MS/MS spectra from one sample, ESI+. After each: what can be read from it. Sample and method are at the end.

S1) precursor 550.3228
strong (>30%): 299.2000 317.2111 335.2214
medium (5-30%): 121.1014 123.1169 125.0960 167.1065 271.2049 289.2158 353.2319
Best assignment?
Likely formula C26H44O11 ([M+NH4]+, ion C26H48NO11+). Some main peaks are unassigned, so the spectrum may be mixed. It comes off at 5.4 min.

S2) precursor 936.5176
strong (>30%): 271.2055 [C19H27O+] 289.2160 [C19H29O2+] 433.3308 [C27H45O4+] 595.3833 [C33H55O9+]
medium (5-30%): 85.0289 [C4H5O2+] 145.0497 [C6H9O4+] 229.1945 [C17H25+] 253.1947 [C19H25+] 415.3200 [C27H43O3+] 451.2686 [C25H39O7+]
Identity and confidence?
[M+NH4]+ of C45H74O19; a weak lead is CC1CCC2(OC1)OC1CC3C4CCC5CC(OC6OC(CO)C(OC7OC(CO)C(O)C(O)C7OC7OC(CO)C(O)C(O)C7O)C(O)C6O)C(O)CC5(C)C4CCC3(C)C1C2C or something close to it. Class: Steroids and steroid derivatives. It comes off at 5.4 min.

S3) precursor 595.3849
strong (>30%): 271.2052 [C19H27O+] 289.2158 [C19H29O2+] 433.3303 [C27H45O4+]
medium (5-30%): 85.0289 [C4H5O2+] 115.0759 [C6H11O2+] 229.1947 [C17H25+] 253.1947 [C19H25+] 415.3215 [C27H43O3+] 451.2694 [C25H39O7+] 595.3832 [C33H55O9+ precursor]
Annotation?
Likely formula C33H54O9 ([M+H]+, ion C33H55O9+). Class: Steroids and steroid derivatives. It comes off at 5.4 min.

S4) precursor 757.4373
strong (>30%): 85.0289 [C4H5O2+] 253.1949 [C19H25+] 271.2054 [C19H27O+] 289.2160 [C19H29O2+] 433.3303 [C27H45O4+] 451.2685 [C25H39O7+] 595.3829 [C33H55O9+]
medium (5-30%): 115.0756 [C6H11O2+] 127.0392 [C6H7O3+] 415.3197 [C27H43O3+]
What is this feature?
Likely formula C39H64O14 ([M+H]+, ion C39H65O14+). Class: Steroids and steroid derivatives. It comes off at 5.4 min.

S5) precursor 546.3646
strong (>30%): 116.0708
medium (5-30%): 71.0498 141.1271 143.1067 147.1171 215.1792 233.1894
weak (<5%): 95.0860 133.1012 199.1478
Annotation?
Candidate ion formulas, none certain: C28H52NO9+ 0.84. Under C28H52NO9+: fragment formulas: 233.1894 C16H25O+, 215.1792 C16H23+, 199.1478 C15H19+, 147.1171 C11H15+, 143.1067 C8H15O2+, 141.1271 C9H17O+, 133.1012 C10H13+, 116.0708 C5H10NO2+, 95.0860 C7H11+, 71.0498 C4H7O+. It comes off at 5.4 min.

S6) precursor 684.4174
strong (>30%): 207.0652 [C11H11O4+]
medium (5-30%): 95.0861 [C7H11+] 109.1016 [C8H13+] 145.0499 [C6H9O4+] 149.1332 [C11H17+] 175.0406 271.2434 289.2540 307.2640 [C20H35O2+] 353.1232 [C17H21O8+]
What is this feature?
Likely formula C32H58O14 ([M+NH4]+, ion C32H62NO14+). This scan alone may not settle the call. It comes off at 5.4 min.

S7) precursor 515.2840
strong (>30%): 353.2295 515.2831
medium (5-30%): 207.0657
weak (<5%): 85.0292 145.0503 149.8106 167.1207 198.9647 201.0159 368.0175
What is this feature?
Tentative composition C26H43O10+. This ion alone may not settle the call. It comes off at 5.4 min.

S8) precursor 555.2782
strong (>30%): 393.2241 [C20H34NaO6+] 555.2763 [C26H44NaO11+ precursor]
medium (5-30%): 497.2368
weak (<5%): 52.9613 83.0389 93.9813 335.0935 539.1102
Annotation?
Tentative composition C26H44NaO11+. It comes off at 5.6 min.

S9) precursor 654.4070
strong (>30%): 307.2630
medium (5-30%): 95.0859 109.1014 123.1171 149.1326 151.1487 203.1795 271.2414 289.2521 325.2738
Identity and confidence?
Candidate ion formulas, none certain: C31H60NO13+ 0.62. The first would be C31H56O13 as [M+NH4]+. Under C31H60NO13+: main product ions: 325.2738 C20H37O3+, 307.2630 C20H35O2+, 289.2521 C20H33O+, 271.2414 C20H31+, 203.1795 C15H23+, 151.1487 C11H19+, 149.1326 C11H17+, 123.1171 C9H15+, 109.1014 C8H13+, 95.0859 C7H11+. It comes off at 5.6 min.

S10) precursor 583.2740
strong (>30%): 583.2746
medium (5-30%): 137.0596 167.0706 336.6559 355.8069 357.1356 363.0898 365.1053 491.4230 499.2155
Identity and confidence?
Tentative composition C29H43O12+. This scan alone may not settle the call. It comes off at 5.6 min.

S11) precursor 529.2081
strong (>30%): 167.0704 [C9H11O3+] 177.0544 [C10H9O3+] 209.0814 [C11H13O4+] 303.1225 [C17H19O5+]
medium (5-30%): 137.0599 [C8H9O2+] 177.0916 [C11H13O2+] 191.0708 [C11H11O3+] 227.0908 [C11H15O5+] 315.1232 [C18H19O5+] 493.1815
Identity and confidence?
Tentative composition C28H33O10+. This ion alone may not settle the call. It comes off at 5.6 min.

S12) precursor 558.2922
strong (>30%): 157.1012 [C12H13+] 199.1481 [C15H19+]
medium (5-30%): 85.0290 [C4H5O2+] 127.0391 [C6H7O3+] 145.0494 [C6H9O4+] 163.0600 [C6H11O5+] 558.2956 [C27H44NO11+ precursor]
weak (<5%): 97.0287 325.1128 361.2007
Annotation?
Tentative composition C27H44NO11+. This ion alone may not settle the call. It comes off at 5.6 min.

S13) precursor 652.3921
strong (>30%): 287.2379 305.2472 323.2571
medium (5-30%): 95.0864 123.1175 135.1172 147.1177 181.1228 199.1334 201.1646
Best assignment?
Fragments with one fitting formula: 135.1172 C10H15+. It comes off at 5.7 min.

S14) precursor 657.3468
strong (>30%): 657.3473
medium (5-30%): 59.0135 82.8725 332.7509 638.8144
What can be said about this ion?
Tentative composition C33H53O13+. This scan alone may not settle the call. It comes off at 5.7 min.

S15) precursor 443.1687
strong (>30%): 232.0705 [C11H13NaO4+•] 443.1682 [C22H28NaO8+ precursor]
medium (5-30%): 233.0784 [C11H14NaO4+]
weak (<5%): 75.9776 151.0393 [C8H7O3+]
Annotation?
Likely formula C22H28O8 ([M+Na]+, ion C22H28NaO8+). It comes off at 5.7 min.

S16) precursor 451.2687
strong (>30%): 253.1948 [C19H25+] 271.2054 [C19H27O+]
medium (5-30%): 85.0290 [C4H5O2+] 147.1170 [C11H15+] 289.2159 [C19H29O2+]
weak (<5%): 127.0390 [C6H7O3+] 145.0494 [C6H9O4+] 145.1014 159.1166 [C12H15+] 451.2701 [C25H39O7+ precursor]
What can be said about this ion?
Tentative composition C25H39O7+. It comes off at 5.8 min.

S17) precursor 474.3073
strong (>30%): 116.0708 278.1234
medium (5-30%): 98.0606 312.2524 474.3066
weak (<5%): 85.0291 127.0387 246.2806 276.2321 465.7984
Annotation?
Candidate ion formulas, none certain: C24H44NO8+ 0.59. Under C24H44NO8+: fragments: 312.2524 C18H34NO3+, 278.1234 C11H20NO7+. It comes off at 5.9 min.

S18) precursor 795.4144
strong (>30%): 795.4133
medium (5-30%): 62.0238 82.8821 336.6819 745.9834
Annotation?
Tentative composition C39H64NaO15+. This ion alone may not settle the call. It comes off at 5.9 min.

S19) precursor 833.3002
strong (>30%): 175.0363 [C8H8NaO3+] 833.2985 [C42H50NaO16+ precursor]
medium (5-30%): 256.7281 303.6856 402.1654 [C20H27NaO7+•] 431.7504 439.1341 [C31H19O3+] 453.1519 [C23H26NaO8+]
weak (<5%): 116.9566 263.3036
Best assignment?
Likely formula C42H50O16 ([M+Na]+, ion C42H50NaO16+). It comes off at 5.9 min.
Candidates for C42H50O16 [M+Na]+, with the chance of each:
  COc1cc(C(O)C(CO)Oc2c(OC)cc(C3OCC4C(c5cc(OC)c(OC(CO)C(O)c6ccc(O)c(OC)c6)c(OC)c5)OCC34)cc2OC)ccc1O (22%)
  COc1cc(C(O)C(CO)Oc2ccc(C(O)C(CO)Oc3c(OC)cc(C4OCC5C(c6cc(OC)c(O)c(OC)c6)OCC45)cc3OC)cc2OC)ccc1O (6%)
  COc1cc(C(O)C(CO)Oc2c(OC)cc(C(O)C(CO)Oc3c(OC)cc(C4Oc5c(OC)cc(C=CCO)cc5C4CO)cc3OC)cc2OC)ccc1O (5%)
  COc1cc(C(O)C(CO)Oc2c(OC)cc(C3OCC4C(c5cc(OC)c(OC(CO)C(O)c6cccc(O)c6OC)c(OC)c5)OCC34)cc2OC)ccc1O (4%)
  something else (63%)

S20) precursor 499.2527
strong (>30%): 499.2500 [C23H40NaO10+ precursor]
medium (5-30%): 201.0367 [C6H10NaO6+] 203.0526 [C6H12NaO6+] 319.1870 [C17H28NaO4+] 337.1977 [C17H30NaO5+] 381.1901 [C20H29O7+] 425.1775 [C19H30NaO9+ loss of C4H10O]
weak (<5%): 185.0415 [C6H10NaO5+] 296.9480 491.8656
What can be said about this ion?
Tentative composition C23H40NaO10+. This ion alone may not settle the call. It comes off at 6.0 min.

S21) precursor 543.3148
strong (>30%): 543.3122 [C26H48NaO10+ precursor]
medium (5-30%): 83.0809 85.0291 [C4H5O2+] 115.9825 137.0597 [C8H9O2+] 165.2088 167.0701 [C9H11O3+] 177.0547 [C10H9O3+] 209.0808 [C11H13O4+] 336.6615
Best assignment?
Tentative composition C26H48NaO10+. This scan alone may not settle the call. It comes off at 6.0 min.

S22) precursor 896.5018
strong (>30%): 419.3312 [C30H43O+] 566.3836 [C35H52NO5+]
medium (5-30%): 130.0498 [C5H8NO3+] 175.1479 [C13H19+] 189.1636 [C14H21+] 201.1638 [C15H21+] 391.3373 437.3399 584.3936 [C35H54NO6+] 602.4100 [C28H60NO12+]
Which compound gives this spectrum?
Likely formula C46H73NO16 ([M+H]+, ion C46H74NO16+). It comes off at 6.2 min.

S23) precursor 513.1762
strong (>30%): 167.0702 [C9H11O3+] 177.0545 [C10H9O3+] 209.0808 [C11H13O4+] 227.0915 [C11H15O5+] 287.0912 [C16H15O5+] 357.0964 [C19H17O7+]
medium (5-30%): 167.0335 [C8H7O4+] 287.1272 [C17H19O4+] 345.0971 [C18H17O7+] 477.1488
Best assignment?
Likely formula C27H28O10 ([M+H]+, ion C27H29O10+). It comes off at 6.2 min.

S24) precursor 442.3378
strong (>30%): 59.0499 [C3H7O+] 117.0912 [C6H13O2+]
medium (5-30%): 57.0342 [C3H5O+] 175.1329 [C9H19O3+] 233.1749 [C12H25O4+]
weak (<5%): 99.0806 101.0965 115.0757 [C6H11O2+] 251.1829 425.3092
Which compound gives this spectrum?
Likely PPG (7), CC(O)COC(C)COC(C)COC(C)COC(C)COC(C)COC(C)CO (C21H44O8, [M+NH4]+). Class: Organooxygen compounds. It comes off at 6.2 min.
Candidates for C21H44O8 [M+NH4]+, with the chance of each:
  PPG (7), CC(O)COC(C)COC(C)COC(C)COC(C)COC(C)COC(C)CO (86%)
  CC(O)COCC(C)OCC(C)OCC(C)OCC(C)OCC(C)OCC(C)O (3%)
  something else (11%)

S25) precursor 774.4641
strong (>30%): 75.0448 [C3H7O2+] 271.2055 [C19H27O+] 273.2211 [C19H29O+] 289.2159 [C19H29O2+] 395.2943 [C27H39O2+] 413.3050 [C27H41O3+] 431.3166 [C27H43O4+]
medium (5-30%): 85.0290 [C4H5O2+] 253.1948 [C19H25+] 255.2105 [C19H27+]
Annotation?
Likely formula C39H64O14 ([M+NH4]+, ion C39H68NO14+). Class: Steroids and steroid derivatives. It comes off at 6.2 min.
Candidates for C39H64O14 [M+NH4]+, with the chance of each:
  Tropeoside A1, CC(CCC1(O)OC2CC3C4CC=C5CC(O)CC(OC6OC(CO)C(O)C(O)C6O)C5(C)C4CCC3(C)C2C1C)COC1OC(C)C(O)C(O)C1O (19%)
  something else (81%)

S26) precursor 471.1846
strong (>30%): 281.0992 [C12H18NaO6+] 471.1832 [C20H32NaO11+ precursor]
medium (5-30%): 195.0623 [C8H12NaO4+] 213.0733 [C8H14NaO5+] 299.1097 [C12H20NaO7+] 367.1337 385.1468 [C16H26NaO9+ loss of C4H6O2]
weak (<5%): 85.0290 [C4H5O2+] 129.0554 [C6H9O3+] 397.1312
What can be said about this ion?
Likely CC(O)CC(=O)OC(C)CC(=O)OC(C)CC(=O)OC(C)CC(=O)OC(C)CC(=O)O (C20H32O11, [M+Na]+). Class: Carboxylic acids and derivatives. It comes off at 6.3 min.
Candidates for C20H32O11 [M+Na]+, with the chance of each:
  CC(O)CC(=O)OC(C)CC(=O)OC(C)CC(=O)OC(C)CC(=O)OC(C)CC(=O)O (77%)
  something else (23%)

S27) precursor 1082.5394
strong (>30%): 447.3105 [C27H43O5+] 609.3636 [C33H53O10+]
medium (5-30%): 85.0290 [C4H5O2+] 145.0495 [C6H9O4+] 163.0602 [C6H11O5+] 295.1022 [C11H19O9+] 315.2307 411.2888 [C27H39O3+] 429.2994 [C27H41O4+] 591.3556
Best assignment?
[M+NH4]+ of C50H80O24; a weak lead is CC1CCC2(OC1)OC1CC3C4CC(O)C5CC(OC6OC(CO)C(OC7OC(CO)C(O)C(OC8OCC(O)C(O)C8O)C7OC7OC(CO)C(O)C(O)C7O)C(O)C6O)CCC5(C)C4CC(=O)C3(C)C1C2C or something close to it. Class: Steroids and steroid derivatives. It comes off at 6.4 min.
Candidates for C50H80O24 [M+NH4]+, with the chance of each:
  CC1CCC2(OC1)OC1CC3C4CC(O)C5CC(OC6OC(CO)C(OC7OC(CO)C(O)C(OC8OCC(O)C(O)C8O)C7OC7OC(CO)C(O)C(O)C7O)C(O)C6O)CCC5(C)C4CC(=O)C3(C)C1C2C (11%)
  CC1CCC2(OC1)OC1CC3C4CCC5CC(OC6OC(CO)C(OC7OC(CO)C(O)C(OC8OCC(O)C(O)C8O)C7OC7OC(CO)C(O)C(O)C7O)C(O)C6O)C(O)CC5(C)C4CC(=O)C3(C)C1C2C (8%)
  something else (81%)

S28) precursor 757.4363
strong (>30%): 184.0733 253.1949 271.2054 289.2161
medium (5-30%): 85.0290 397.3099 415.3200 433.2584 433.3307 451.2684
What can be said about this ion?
Candidate ion formulas, none certain: C39H65O14+ 0.15. Neutral losses: C12H20O10 to 433.3307. It comes off at 6.9 min.

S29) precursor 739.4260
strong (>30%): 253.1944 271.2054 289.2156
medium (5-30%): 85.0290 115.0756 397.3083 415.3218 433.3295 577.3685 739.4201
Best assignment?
Fragments with one fitting formula: 115.0756 C6H11O2+. It comes off at 6.9 min.

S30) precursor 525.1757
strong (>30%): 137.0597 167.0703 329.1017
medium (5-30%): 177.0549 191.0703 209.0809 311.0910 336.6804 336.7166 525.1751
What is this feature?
Candidate ion formulas, none certain: C28H29O10+ 0.76; C20H33N2O12S+ 0.11. Under C28H29O10+: fragment formulas: 329.1017 C18H17O6+, 311.0910 C18H15O5+, 209.0809 C11H13O4+, 191.0703 C11H11O3+, 177.0549 C10H9O3+, 167.0703 C9H11O3+, 137.0597 C8H9O2+. It comes off at 7.1 min.

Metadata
Organism or sample type: Agave tequilana
Acquired on: Orbitrap Fusion
Study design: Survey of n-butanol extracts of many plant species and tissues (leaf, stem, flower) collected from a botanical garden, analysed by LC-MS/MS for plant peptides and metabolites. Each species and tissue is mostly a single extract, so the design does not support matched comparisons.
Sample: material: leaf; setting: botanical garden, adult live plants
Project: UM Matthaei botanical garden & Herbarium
